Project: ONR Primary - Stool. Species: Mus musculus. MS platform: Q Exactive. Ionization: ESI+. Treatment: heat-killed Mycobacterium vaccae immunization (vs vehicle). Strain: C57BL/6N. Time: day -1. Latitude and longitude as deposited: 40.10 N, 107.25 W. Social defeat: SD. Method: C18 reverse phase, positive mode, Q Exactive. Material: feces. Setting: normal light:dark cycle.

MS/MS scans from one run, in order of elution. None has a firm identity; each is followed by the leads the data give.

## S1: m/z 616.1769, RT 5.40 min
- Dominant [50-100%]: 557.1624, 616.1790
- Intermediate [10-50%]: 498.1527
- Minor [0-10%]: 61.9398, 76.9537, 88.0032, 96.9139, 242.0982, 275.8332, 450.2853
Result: Formula candidates: C28H30N3O13+ (57% of fragment height).

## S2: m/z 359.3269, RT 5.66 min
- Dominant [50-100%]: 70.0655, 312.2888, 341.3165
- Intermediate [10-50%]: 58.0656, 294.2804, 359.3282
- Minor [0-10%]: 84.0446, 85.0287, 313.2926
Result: C20H43N2O3+; most likely C20H42N2O3 as [M+H]+. No structure assigned.
Annotated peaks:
359.3282 C20H43N2O3+ (precursor)
341.3165 C20H41N2O2+ loss of H2O
294.2804 C19H36NO+ loss of CH7NO2
85.0287 C4H5O2+
84.0446 C4H6NO+
70.0655 C4H8N+
58.0656 C3H8N+

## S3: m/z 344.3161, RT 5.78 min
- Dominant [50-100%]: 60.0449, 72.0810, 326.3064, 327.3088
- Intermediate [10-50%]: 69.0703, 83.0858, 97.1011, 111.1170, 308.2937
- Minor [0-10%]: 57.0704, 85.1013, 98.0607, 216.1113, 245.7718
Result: A weak lead: Cer 20:0;O2, C20H41NO3, [M+H]+.
Annotated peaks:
326.3064 C20H40NO2+ loss of H2O
111.1170 C8H15+
98.0607 C5H8NO+
97.1011 C7H13+
85.1013 C6H13+
83.0858 C6H11+
72.0810 C4H10N+
69.0703 C5H9+
60.0449 C2H6NO+
57.0704 C4H9+
